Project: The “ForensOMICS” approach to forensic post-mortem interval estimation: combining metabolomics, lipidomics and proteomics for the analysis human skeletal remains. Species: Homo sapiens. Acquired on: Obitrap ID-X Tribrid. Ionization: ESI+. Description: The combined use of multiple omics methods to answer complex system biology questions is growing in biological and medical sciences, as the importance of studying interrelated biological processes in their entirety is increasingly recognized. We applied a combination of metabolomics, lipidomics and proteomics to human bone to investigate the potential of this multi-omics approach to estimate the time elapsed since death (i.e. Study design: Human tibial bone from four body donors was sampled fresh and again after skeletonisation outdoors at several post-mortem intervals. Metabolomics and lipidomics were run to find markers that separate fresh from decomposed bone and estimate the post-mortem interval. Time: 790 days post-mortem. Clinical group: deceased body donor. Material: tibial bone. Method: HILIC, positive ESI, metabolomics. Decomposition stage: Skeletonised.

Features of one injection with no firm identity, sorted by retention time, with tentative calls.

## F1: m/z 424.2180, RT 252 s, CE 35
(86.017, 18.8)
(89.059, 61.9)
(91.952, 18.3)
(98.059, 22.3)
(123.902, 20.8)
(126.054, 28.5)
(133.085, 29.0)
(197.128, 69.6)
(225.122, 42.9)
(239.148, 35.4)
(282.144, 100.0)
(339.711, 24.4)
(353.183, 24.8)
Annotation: Not annotated.

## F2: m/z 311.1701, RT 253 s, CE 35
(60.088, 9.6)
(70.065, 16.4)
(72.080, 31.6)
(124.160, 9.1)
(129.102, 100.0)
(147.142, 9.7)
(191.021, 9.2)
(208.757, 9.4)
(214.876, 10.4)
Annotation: Ion C14H23N4O4+, likely [M+H]+ of C14H22N4O4; structure open. (p = 0.87)

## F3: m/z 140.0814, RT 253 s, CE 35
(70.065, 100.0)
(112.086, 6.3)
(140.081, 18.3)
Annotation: Ion C6H10N3O+, likely [M+H]+ of C6H9N3O; structure open. (p = 0.71)

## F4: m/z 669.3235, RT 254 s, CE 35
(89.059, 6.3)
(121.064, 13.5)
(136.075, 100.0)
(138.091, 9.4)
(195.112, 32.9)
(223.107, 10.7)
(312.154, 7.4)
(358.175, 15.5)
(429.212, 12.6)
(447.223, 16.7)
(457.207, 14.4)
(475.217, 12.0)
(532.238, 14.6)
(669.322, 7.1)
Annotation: Peaks explained: 532.238 C25H34N5O8+, 358.175 C19H24N3O4+, 195.112 C10H15N2O2+, 136.075 C8H10NO+. Tentative composition C33H45N6O9+. (p = 0.61).
Ranked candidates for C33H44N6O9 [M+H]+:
CC(C)CC(NC(=O)C1CCC(=O)N1)C(=O)NC(CO)C(=O)NC(Cc1ccc(O)cc1)C(=O)NCC(=O)NCCc1ccc(O)cc1 (in silico): 15%
something else: 85%

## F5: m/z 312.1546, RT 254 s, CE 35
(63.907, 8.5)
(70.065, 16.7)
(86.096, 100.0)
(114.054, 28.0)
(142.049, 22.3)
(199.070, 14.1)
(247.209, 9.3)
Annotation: Fragments: 142.049 C6H8NO3+, 114.054 C5H8NO2+, 86.096 C5H12N+. Tentative composition C14H22N3O5+. (p = 0.85)

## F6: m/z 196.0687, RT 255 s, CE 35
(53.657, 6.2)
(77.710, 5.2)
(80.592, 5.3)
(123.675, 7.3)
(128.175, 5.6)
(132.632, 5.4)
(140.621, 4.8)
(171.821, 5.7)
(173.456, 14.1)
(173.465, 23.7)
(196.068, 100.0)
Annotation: Tentative composition C6H11N3NaO3+. Another ion of the same compound would help confirm this.

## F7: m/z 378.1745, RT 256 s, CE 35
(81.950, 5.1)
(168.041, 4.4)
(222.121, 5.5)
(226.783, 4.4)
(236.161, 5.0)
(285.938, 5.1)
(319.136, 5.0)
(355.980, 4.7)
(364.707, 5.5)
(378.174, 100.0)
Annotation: Tentative composition C16H28NO9+. A better scan would help confirm this.

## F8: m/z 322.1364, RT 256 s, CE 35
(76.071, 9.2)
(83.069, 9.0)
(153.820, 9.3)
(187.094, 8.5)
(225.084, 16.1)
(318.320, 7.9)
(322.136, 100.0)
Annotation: Tentative composition C13H21N3NaO5+. A better scan would help confirm this.

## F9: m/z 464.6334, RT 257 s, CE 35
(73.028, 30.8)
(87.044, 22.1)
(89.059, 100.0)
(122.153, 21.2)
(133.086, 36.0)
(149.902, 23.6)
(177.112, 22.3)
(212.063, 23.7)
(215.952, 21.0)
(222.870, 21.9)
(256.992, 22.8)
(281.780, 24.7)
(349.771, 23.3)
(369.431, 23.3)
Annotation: No confident match or formula. The spectrum may be mixed.

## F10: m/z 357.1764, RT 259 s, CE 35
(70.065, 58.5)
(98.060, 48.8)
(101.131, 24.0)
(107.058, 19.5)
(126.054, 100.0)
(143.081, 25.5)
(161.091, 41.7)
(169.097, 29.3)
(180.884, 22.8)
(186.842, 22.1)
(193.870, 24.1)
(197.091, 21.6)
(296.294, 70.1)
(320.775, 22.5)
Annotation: Unknown.

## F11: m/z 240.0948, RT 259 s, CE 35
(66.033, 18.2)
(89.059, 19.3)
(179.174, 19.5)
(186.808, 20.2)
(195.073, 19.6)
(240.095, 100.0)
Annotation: Tentative composition C8H15N3NaO4+. Another ion of the same compound would help confirm this. (p = 0.78)

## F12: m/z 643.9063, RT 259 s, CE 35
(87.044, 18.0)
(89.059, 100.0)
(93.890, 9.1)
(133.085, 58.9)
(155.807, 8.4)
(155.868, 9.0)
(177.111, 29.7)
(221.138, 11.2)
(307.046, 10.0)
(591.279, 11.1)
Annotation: Unknown. The spectrum may be mixed.

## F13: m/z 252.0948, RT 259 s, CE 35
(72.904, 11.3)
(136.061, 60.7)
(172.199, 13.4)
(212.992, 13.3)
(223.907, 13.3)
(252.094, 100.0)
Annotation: Tentative composition C9H15N3NaO4+. Another ion of the same compound would help confirm this.

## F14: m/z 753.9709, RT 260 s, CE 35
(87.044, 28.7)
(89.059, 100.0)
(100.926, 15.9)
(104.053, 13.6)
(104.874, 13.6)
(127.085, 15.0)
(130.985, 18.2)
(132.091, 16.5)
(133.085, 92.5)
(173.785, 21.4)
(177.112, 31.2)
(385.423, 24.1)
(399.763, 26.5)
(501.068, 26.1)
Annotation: No annotation. The spectrum may be mixed.

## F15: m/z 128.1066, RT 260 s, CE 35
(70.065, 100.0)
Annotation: Ion C7H14NO+, likely [M+H]+ of C7H13NO; structure open. A better scan would help confirm this. (p = 0.70)

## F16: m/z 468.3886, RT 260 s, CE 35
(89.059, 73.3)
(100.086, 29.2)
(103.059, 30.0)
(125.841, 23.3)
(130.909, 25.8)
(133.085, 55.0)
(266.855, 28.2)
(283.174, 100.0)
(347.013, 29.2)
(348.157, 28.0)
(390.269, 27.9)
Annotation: Ion C24H54NO7+, likely [M+NH4]+ of C24H50O7; structure open. Likely class: Organooxygen compounds. A better scan would help confirm this. (p = 0.72).
Ranked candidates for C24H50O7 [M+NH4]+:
Hexaethylene glycol monododecyl ether, CCCCCCCCCCCCOCCOCCOCCOCCOCCOCCO: 10%
CCCCCCCCCCC(C)OCCOCCOCCOCCOCCOCCO (in silico): 7%
CC(C)CC(C)CC(CC(C)C)OCCOCCOCCOCCOCCOCCO: 3%
something else: 80%

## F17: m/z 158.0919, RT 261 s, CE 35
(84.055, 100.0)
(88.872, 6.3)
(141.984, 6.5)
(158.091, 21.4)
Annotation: Ion C6H12N3O2+, likely [M+H]+ of C6H11N3O2; structure open. (p = 0.88)

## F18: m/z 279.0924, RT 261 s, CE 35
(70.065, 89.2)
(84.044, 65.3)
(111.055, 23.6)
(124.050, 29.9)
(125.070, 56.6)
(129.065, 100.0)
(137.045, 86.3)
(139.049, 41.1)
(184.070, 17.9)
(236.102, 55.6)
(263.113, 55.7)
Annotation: Unknown.

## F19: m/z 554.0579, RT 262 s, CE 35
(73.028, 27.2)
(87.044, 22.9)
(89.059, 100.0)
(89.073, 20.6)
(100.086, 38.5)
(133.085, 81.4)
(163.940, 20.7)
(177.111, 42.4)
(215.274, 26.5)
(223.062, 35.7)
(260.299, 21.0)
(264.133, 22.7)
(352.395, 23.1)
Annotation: No annotation. The spectrum may be mixed.

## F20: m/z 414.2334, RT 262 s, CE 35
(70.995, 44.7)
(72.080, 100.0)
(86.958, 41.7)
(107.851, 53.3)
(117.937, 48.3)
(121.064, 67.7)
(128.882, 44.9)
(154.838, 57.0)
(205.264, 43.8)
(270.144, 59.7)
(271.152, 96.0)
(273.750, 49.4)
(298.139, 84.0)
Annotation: Tentative composition C18H32N5O6+. Another ion of the same compound would help confirm this. (p = 0.52)

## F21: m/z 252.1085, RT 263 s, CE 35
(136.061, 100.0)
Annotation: Tentatively Deoxyadenosine, Nc1ncnc2c1ncn2C1CC(O)C(CO)O1 (C10H13N5O3, [M+H]+). (p = 0.52).
Ranked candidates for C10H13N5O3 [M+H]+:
Deoxyadenosine, Nc1ncnc2c1ncn2C1CC(O)C(CO)O1: 52%
cordycepin, Nc1ncnc2c1ncn2C1OC(CO)CC1O: 5%
Oxetanocin A, Nc1ncnc2c1ncn2C1OC(CO)C1CO: 5%
something else: 38%

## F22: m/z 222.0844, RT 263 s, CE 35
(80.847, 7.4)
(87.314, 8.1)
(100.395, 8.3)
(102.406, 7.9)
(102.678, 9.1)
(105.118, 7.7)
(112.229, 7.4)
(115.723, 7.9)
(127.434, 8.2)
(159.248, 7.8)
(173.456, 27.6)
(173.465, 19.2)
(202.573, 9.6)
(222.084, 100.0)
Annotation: Composition C8H13N3NaO3+; not identified further. Another ion of the same compound would help confirm this.

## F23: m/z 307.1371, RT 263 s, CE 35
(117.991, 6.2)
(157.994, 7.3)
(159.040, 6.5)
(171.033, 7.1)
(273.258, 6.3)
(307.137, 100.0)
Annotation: Tentative composition C12H20N4NaO4+. A better scan would help confirm this.

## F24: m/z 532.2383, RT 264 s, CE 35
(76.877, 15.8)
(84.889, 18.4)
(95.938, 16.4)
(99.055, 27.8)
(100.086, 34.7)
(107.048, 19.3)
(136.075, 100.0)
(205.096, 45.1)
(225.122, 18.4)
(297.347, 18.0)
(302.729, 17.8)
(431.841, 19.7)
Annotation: Ion C25H34N5O8+, likely [M+H]+ of C25H33N5O8; structure open. Likely class: Polypeptides. A better scan would help confirm this. (p = 0.89).
Ranked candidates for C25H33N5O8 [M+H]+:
C=C(NC(=O)C(CC(C)C)NC(=O)C1CCC(=O)N1)C(=O)NC(Cc1ccc(O)cc1)C(=O)NCC(=O)O (in silico): 8%
C=C(NC(=O)C(NC(=O)C1CCC(=O)N1)C(C)CC)C(=O)NC(Cc1ccc(O)cc1)C(=O)NCC(=O)O (in silico): 7%
something else: 85%

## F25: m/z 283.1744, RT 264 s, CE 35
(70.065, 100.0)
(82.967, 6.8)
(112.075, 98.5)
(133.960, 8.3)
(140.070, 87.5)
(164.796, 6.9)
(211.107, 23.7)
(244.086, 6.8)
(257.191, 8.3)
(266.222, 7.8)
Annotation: No annotation.

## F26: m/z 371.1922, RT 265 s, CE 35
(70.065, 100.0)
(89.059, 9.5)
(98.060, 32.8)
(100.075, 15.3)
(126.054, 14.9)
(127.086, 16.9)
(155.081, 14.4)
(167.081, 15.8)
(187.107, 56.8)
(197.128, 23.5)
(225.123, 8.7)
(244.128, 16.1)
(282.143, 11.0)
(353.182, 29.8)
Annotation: Neutral losses: H2O to 353.182.

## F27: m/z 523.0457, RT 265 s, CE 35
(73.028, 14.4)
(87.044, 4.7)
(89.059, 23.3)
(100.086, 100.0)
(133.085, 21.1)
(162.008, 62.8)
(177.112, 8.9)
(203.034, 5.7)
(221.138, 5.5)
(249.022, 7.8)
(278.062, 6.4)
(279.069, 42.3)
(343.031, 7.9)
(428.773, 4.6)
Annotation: Ranked ion formulas (unconfirmed): C12H21N4O15P2+ (score 0.62, explains 88%). The first would be C12H20N4O15P2 as [M+H]+. Assuming C12H21N4O15P2+: fragment formulas: 100.086 C4H10N3+, 89.059 C4H9O2+. The spectrum may be mixed.

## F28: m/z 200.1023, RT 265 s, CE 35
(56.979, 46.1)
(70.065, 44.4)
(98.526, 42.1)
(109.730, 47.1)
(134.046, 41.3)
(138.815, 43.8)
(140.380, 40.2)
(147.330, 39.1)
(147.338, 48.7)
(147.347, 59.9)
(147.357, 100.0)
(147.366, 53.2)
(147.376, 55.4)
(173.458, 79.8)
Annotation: Composition C8H14N3O3+; not identified further. A better scan would help confirm this. Some main peaks are unassigned, so the spectrum may be mixed.

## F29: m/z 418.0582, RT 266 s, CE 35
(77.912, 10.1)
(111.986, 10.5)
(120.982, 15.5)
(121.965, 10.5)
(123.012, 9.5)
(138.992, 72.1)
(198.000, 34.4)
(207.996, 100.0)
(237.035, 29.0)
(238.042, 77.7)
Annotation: Likely metal adduct ion. (p = 0.74)
